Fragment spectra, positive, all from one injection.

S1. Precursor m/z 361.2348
strong (>30%): 361.2348 [C20H34NaO4+ precursor]
medium (5-30%): 159.0807 [C11H11O+] 153.0547 [C8H9O3+] 135.0807 [C9H11O+] 107.0496 [C7H7O+]
weak (<5%): 343.2264 343.1884 329.1731 311.1630 297.1371 279.1275 197.0957 163.0753 [C10H11O2+] 161.0960 [C11H13O+] 159.1171 [C12H15+] 157.1018 [C12H13+] 151.0755 [C9H11O2+] 147.0809 [C10H11O+] 145.1008 [C11H13+] 137.0965 [C9H13O+] 133.1013 [C10H13+] 131.0856 [C10H11+] 123.0805 [C8H11O+] 121.1014 [C9H13+] 121.0652 [C8H9O+] 117.0700 [C9H9+] 109.0655 [C7H9O+] 107.0860 [C8H11+] 105.0703 [C8H9+] 97.0653 [C6H9O+] 95.0860 [C7H11+] 95.0497 [C6H7O+] 93.0702 [C7H9+] 91.0547 [C7H7+] 81.0705 [C6H9+] 79.0549 [C6H7+]
Ion formula probably C20H34NaO4+. (p = 0.83). Retention time: 9.6 min.

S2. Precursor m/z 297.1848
strong (>30%): 297.1845 [C20H25O2+ precursor] 250.9389 232.9281
medium (5-30%): 279.1711 251.1803 [C19H23+] 237.1645 [C18H21+] 214.9175 209.1324 [C16H17+] 204.9335 195.1170 [C15H15+] 186.9226 183.1170 [C14H15+] 181.1012 [C14H13+] 176.9383 169.1012 [C13H13+] 167.0855 [C13H11+] 163.1119 [C11H15O+] 157.1013 [C12H13+] 155.0856 [C12H11+] 145.1009 [C11H13+] 143.0854 [C11H11+] 131.0857 [C10H11+] 129.0701 [C10H9+] 125.0966 [C8H13O+] 123.0807 [C8H11O+] 121.1016 [C9H13+] 119.0856 [C9H11+] 109.1015 [C8H13+] 107.0858 [C8H11+] 105.0704 [C8H9+] 95.0861 [C7H11+] 93.0704 [C7H9+] 91.0548 [C7H7+] 84.9604 81.0705 [C6H9+] 79.0549 [C6H7+]
Ion formula probably C20H25O2+. (p = 0.87). Retention time: 9.2 min.

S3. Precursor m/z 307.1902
strong (>30%): 307.1885 [C18H27O4+ precursor] 289.1799 [C18H25O3+] 173.0961 [C12H13O+] 147.0805 [C10H11O+] 135.0805 [C9H11O+] 119.0858 [C9H11+] 107.0859 [C8H11+] 107.0495 [C7H7O+] 95.0860 [C7H11+] 93.0704 [C7H9+] 79.0548 [C6H7+]
medium (5-30%): 271.1692 [C18H23O2+] 187.1115 [C13H15O+] 169.1012 165.0911 [C10H13O2+] 163.0755 [C10H11O2+] 161.0960 [C11H13O+] 159.1168 [C12H15+] 153.0909 [C9H13O2+] 149.0959 [C10H13O+] 145.1011 [C11H13+] 145.0650 [C10H9O+] 137.0963 [C9H13O+] 133.1013 [C10H13+] 133.0649 [C9H9O+] 131.0857 [C10H11+] 129.0700 [C10H9+] 125.0963 [C8H13O+] 123.0806 [C8H11O+] 117.0701 [C9H9+] 109.1015 [C8H13+] 109.0651 [C7H9O+] 105.0703 [C8H9+] 95.0496 [C6H7O+] 91.0547 [C7H7+] 81.0705 [C6H9+]
Tentatively the lipid FA 18:5;O2 (C18H26O4, [M+H]+). (p = 0.64). Retention time: 9.4 min.

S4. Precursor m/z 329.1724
strong (>30%): 329.1732 [C18H26NaO4+ precursor]
medium (5-30%): 279.1141 243.1380 [C16H19O2+] 233.1536 [C15H21O2+] 215.1430 [C15H19O+] 175.0754 [C11H11O2+] 173.0962 [C12H13O+] 147.0809 [C10H11O+] 145.1012 [C11H13+] 131.0858 [C10H11+] 119.0858 [C9H11+] 98.9847 97.0653 [C6H9O+] 95.0861 [C7H11+] 93.0704 [C7H9+] 91.0547 [C7H7+] 81.0705 [C6H9+]
weak (<5%): 261.1468 [C14H22NaO3+] 197.1323 [C15H17+] 177.0913 [C11H13O2+] 169.1008 [C13H13+] 155.0851 [C12H11+] 143.0858 [C11H11+] 137.0962 [C9H13O+] 135.0805 [C9H11O+] 133.1019 [C10H13+] 129.0702 [C10H9+] 123.0807 [C8H11O+] 121.0653 [C8H9O+] 117.0702 [C9H9+] 109.0650 [C7H9O+] 107.0863 [C8H11+] 105.0705 [C8H9+] 95.0497 [C6H7O+] 83.0863 [C6H11+] 79.0550 [C6H7+]
Ion formula probably C18H26NaO4+. (p = 0.60). Retention time: 9.5 min.

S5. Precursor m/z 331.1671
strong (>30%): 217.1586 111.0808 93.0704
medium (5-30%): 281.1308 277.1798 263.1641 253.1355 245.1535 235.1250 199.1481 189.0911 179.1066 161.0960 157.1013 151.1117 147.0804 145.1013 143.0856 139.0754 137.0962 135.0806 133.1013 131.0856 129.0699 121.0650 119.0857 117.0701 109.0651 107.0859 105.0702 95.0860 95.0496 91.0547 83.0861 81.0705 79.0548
Fragments with one fitting formula: 161.0960 C11H13O+, 157.1013 C12H13+, 151.1117 C10H15O+, 147.0804 C10H11O+, 145.1013 C11H13+, 143.0856 C11H11+, 137.0962 C9H13O+, 135.0806 C9H11O+, 133.1013 C10H13+, 131.0856 C10H11+, 129.0699 C10H9+, 121.0650 C8H9O+, 119.0857 C9H11+, 117.0701 C9H9+, 111.0808 C7H11O+, 109.0651 C7H9O+, 107.0859 C8H11+, 105.0702 C8H9+, 95.0860 C7H11+, 95.0496 C6H7O+, 93.0704 C7H9+, 91.0547 C7H7+, 83.0861 C6H11+, 81.0705 C6H9+, 79.0548 C6H7+. Ranked ion formulas (unconfirmed): C16H28O5P+ (score 0.44, explains 96%). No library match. Retention time: 9.5 min.

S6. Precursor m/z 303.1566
strong (>30%): 303.1570 [C16H24NaO4+ precursor]
medium (5-30%): 271.1684 173.0962 [C12H13O+] 119.0857 [C9H11+] 113.0601 [C6H9O2+] 81.0705 [C6H9+]
weak (<5%): 253.1580 211.1482 [C16H19+] 211.1125 [C15H15O+] 187.1121 [C13H15O+] 185.0962 [C13H13O+] 183.1177 [C14H15+] 169.1016 [C13H13+] 161.0961 [C11H13O+] 159.1170 [C12H15+] 157.1017 [C12H13+] 149.0965 [C10H13O+] 147.1173 [C11H15+] 147.0803 [C10H11O+] 145.1011 [C11H13+] 145.0649 [C10H9O+] 143.0857 [C11H11+] 133.1010 [C10H13+] 131.0857 [C10H11+] 123.0807 [C8H11O+] 117.0702 [C9H9+] 115.0757 [C6H11O2+] 114.0635 109.0652 [C7H9O+] 107.0859 [C8H11+] 105.0705 [C8H9+] 95.0859 [C7H11+] 95.0494 [C6H7O+] 93.0705 [C7H9+] 91.0549 [C7H7+] 79.0549 [C6H7+]
Ion formula probably C16H24NaO4+. (p = 0.80). Retention time: 9.4 min.

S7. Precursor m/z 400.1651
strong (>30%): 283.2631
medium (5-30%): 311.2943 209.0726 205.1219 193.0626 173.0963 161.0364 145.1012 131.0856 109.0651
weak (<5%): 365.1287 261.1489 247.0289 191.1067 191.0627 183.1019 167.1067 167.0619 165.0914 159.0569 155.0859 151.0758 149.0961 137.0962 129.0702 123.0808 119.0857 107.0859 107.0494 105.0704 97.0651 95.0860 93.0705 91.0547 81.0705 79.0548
Fragments with one fitting formula: 145.1012 C11H13+, 131.0856 C10H11+, 109.0651 C7H9O+. No formula scored well. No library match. Retention time: 9.3 min.

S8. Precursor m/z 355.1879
strong (>30%): 355.1878 [C20H28NaO4+ precursor]
medium (5-30%): 337.1773 [C20H26NaO3+] 319.1881
weak (<5%): 317.1731 [C17H26NaO4+] 308.8995 293.1880 [C19H26NaO+] 219.0995 [C11H16NaO3+] 175.1118 [C12H15O+] 171.1167 [C13H15+] 161.0960 [C11H13O+] 159.1174 [C12H15+] 151.1120 [C10H15O+] 151.0762 [C9H11O2+] 147.1174 [C11H15+] 145.1013 [C11H13+] 135.1173 [C10H15+] 133.1014 [C10H13+] 133.0649 [C9H9O+] 131.0859 [C10H11+] 129.0702 [C10H9+] 123.0808 [C8H11O+] 121.1016 [C9H13+] 119.0858 [C9H11+] 117.0704 [C9H9+] 113.0597 [C6H9O2+] 111.0808 [C7H11O+] 109.1015 [C8H13+] 109.0652 [C7H9O+] 107.0860 [C8H11+] 105.0708 [C8H9+] 97.0653 [C6H9O+] 95.0863 [C7H11+] 93.0706 [C7H9+] 83.0863 [C6H11+] 81.0706 [C6H9+] 79.0549 [C6H7+]
Likely formula C20H28O4 ([M+Na]+, ion C20H28NaO4+). (p = 0.75). Retention time: 9.5 min.

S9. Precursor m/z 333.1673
strong (>30%): 333.1679 [C17H26NaO5+ precursor]
medium (5-30%): 315.1945 297.1846 213.1278 [C15H17O+] 183.1168 [C14H15+] 169.1004 161.0961 [C11H13O+] 159.1166 [C12H15+] 157.1009 [C12H13+] 151.0758 [C9H11O2+] 149.0966 [C10H13O+] 147.0803 [C10H11O+] 145.1014 [C11H13+] 143.0857 [C11H11+] 137.0962 [C9H13O+] 135.0805 [C9H11O+] 133.1014 [C10H13+] 131.0858 [C10H11+] 129.0701 [C10H9+] 123.0806 [C8H11O+] 121.1016 [C9H13+] 121.0651 [C8H9O+] 119.0858 [C9H11+] 117.0700 [C9H9+] 109.0652 [C7H9O+] 107.0859 [C8H11+] 105.0703 [C8H9+] 95.0861 [C7H11+] 95.0496 [C6H7O+] 93.0704 [C7H9+] 91.0547 [C7H7+] 81.0706 [C6H9+] 79.0548 [C6H7+]
weak (<5%): 199.1123 [C14H15O+] 171.1178 [C13H15+] 159.0811 [C11H11O+]
Ion formula probably C17H26NaO5+. A better scan would help confirm this. (p = 0.82). Retention time: 9.1 min.

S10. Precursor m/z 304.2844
strong (>30%): 304.2847 [C17H38NO3+ precursor] 227.1640 167.1432 [C11H19O+] 122.0814 [C4H12NO3+]
medium (5-30%): 263.1621 149.1324 [C11H17+] 121.1016 [C9H13+] 113.0602 [C6H9O2+] 109.1016 [C8H13+] 95.0862 [C7H11+] 85.1017 [C6H13+] 81.0704 [C6H9+]
weak (<5%): 272.1693 256.2630 [C16H34NO+] 251.1194 169.0858 151.1120 147.1158 139.1118 [C9H15O+] 125.0966 [C8H13O+] 123.1168 [C9H15+] 123.0812 [C8H11O+] 119.0854 [C9H11+] 118.0866 [C5H12NO2+] 109.0653 [C7H9O+] 107.0861 [C8H11+] 105.0703 [C8H9+] 101.0965 [C6H13O+] 101.0601 99.0806 [C6H11O+] 97.1019 [C7H13+] 97.0655 [C6H9O+] 93.0705 [C7H9+] 91.0549 [C7H7+] 86.0606 [C4H8NO+] 79.0550
Ion formula probably C17H38NO3+. (p = 0.60). Retention time: 9.3 min.

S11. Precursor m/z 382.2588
strong (>30%): 297.1849 [C20H25O2+] 213.1273 195.1168 [C15H15+] 183.1167 [C14H15+] 171.1172 [C13H15+] 169.1011 [C13H13+] 161.0962 [C11H13O+] 159.1170 [C12H15+] 157.1013 [C12H13+] 149.0962 [C10H13O+] 147.0805 [C10H11O+] 145.1011 [C11H13+] 143.0859 [C11H11+] 137.0962 [C9H13O+] 133.1013 [C10H13+] 131.0857 [C10H11+] 129.0702 [C10H9+] 121.1014 [C9H13+] 119.0859 [C9H11+] 117.0703 [C9H9+] 107.0860 [C8H11+] 105.0704 [C8H9+] 95.0860 [C7H11+] 93.0704 [C7H9+] 91.0547 [C7H7+] 81.0705 [C6H9+] 79.0549 [C6H7+]
medium (5-30%): 315.1953 [C20H27O3+] 279.1750 [C20H23O+] 185.1328 [C14H17+] 171.1378 [C10H19O2+] 155.0856 [C12H11+] 135.0809 [C9H11O+] 109.1015 [C8H13+] 109.0652 [C7H9O+] 95.0496 [C6H7O+]
Tentatively the lipid FA 20:5;O3 methyl ester (C21H32O5, [M+NH4]+). (p = 0.54). Retention time: 9.2 min.

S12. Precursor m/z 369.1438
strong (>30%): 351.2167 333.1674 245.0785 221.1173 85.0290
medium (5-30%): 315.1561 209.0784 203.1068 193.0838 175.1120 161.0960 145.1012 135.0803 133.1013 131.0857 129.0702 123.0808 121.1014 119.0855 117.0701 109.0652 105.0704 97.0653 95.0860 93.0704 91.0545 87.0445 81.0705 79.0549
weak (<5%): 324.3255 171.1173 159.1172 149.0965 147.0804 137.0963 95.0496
Neutral losses: HCl to 333.1674. Fragments with one fitting formula: 161.0960 C11H13O+, 145.1012 C11H13+, 135.0803 C9H11O+, 133.1013 C10H13+, 131.0857 C10H11+, 129.0702 C10H9+, 123.0808 C8H11O+, 121.1014 C9H13+, 119.0855 C9H11+, 117.0701 C9H9+, 109.0652 C7H9O+, 105.0704 C8H9+, 97.0653 C6H9O+, 95.0860 C7H11+, 93.0704 C7H9+, 91.0545 C7H7+, 87.0445 C4H7O2+, 85.0290 C4H5O2+, 81.0705 C6H9+, 79.0549 C6H7+. No formula scored well. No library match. Retention time: 9.1 min.

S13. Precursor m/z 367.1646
strong (>30%): 367.1670 [C18H29ClNaO4+ precursor] 331.1880 [C18H28NaO4+]
medium (5-30%): 331.1522 313.1799 247.1304 [C13H20NaO3+] 233.1146 [C12H18NaO3+] 152.0788 151.0753 [C9H11O2+] 135.0808 [C9H11O+] 131.0857 [C10H11+] 123.0806 [C8H11O+] 119.0856 [C9H11+] 117.0702 [C9H9+] 109.0653 [C7H9O+] 107.0860 [C8H11+] 105.0704 [C8H9+] 97.0651 [C6H9O+] 95.0861 [C7H11+] 93.0704 [C7H9+] 91.0546 [C7H7+] 81.0705 [C6H9+] 79.0548 [C6H7+]
weak (<5%): 173.0968 161.0970 [C11H13O+] 157.1020 [C12H13+] 149.0965 [C10H13O+] 145.1017 [C11H13+] 143.0863 137.0968 137.0587 133.1019 123.0423 [C5H8NaO2+] 121.0653 111.0809 107.0496 [C7H7O+] 95.0500
Ion formula probably C18H29ClNaO4+. (p = 0.62). Retention time: 9.3 min.

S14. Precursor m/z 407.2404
strong (>30%): 407.2422 [C21H36NaO6+ precursor]
medium (5-30%): 371.1901 369.1414 335.1840 [C17H28NaO5+] 333.1672 [C17H26NaO5+] 237.1088
weak (<5%): 377.2299 [C20H34NaO5+] 375.2160 [C20H32NaO5+] 357.2051 353.1723 331.1896 [C18H28NaO4+] 317.1734 [C17H26NaO4+] 315.1586 289.2630 273.0863 223.0949 [C10H16NaO4+] 207.1006 203.1048 [C11H16NaO2+] 195.2127 195.1001 [C9H16NaO3+] 165.0911 [C10H13O2+] 145.1023 [C11H13+] 139.0759 [C8H11O2+] 123.0808 [C8H11O+] 117.0703 [C9H9+] 109.0652 [C7H9O+] 107.0499 [C7H7O+] 101.0603 [C5H9O2+] 97.0653 [C6H9O+] 95.0862 [C7H11+] 95.0500 [C6H7O+] 93.0705 [C7H9+] 91.0549 [C7H7+] 85.0652 [C5H9O+] 81.0706 [C6H9+] 79.0550 [C6H7+]
Ion formula probably C21H36NaO6+. (p = 0.60). Retention time: 9.2 min.
Chance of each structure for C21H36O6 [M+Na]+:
  18% trimethyl 1,3,5-tripropylcyclohexane-1,3,5-tricarboxylate, CCCC1(C(=O)OC)CC(CCC)(C(=O)OC)CC(CCC)(C(=O)OC)C1
  82% other

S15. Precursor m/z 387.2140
strong (>30%): 387.2158 [C21H32NaO5+ precursor] 331.1305 249.1098 [C12H18NaO4+] 175.0156
medium (5-30%): 275.0680 231.0782 101.0601 [C5H9O2+] 83.0498 [C5H7O+]
weak (<5%): 355.1886 227.0468 219.0989
Ion formula probably C21H32NaO5+. (p = 0.56). Retention time: 9.6 min.

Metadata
Source: Pseudo-nitzschia australis
MS platform: Q Exactive
Method: Q Exactive, positive mode, top5 DDA
Extract: 20% methanol
Material: cell extract
Project: Pseudonitzschia Cell Extracts 191228
Tags: Pseudo-Nitzschia, Metabolomics, GNPS
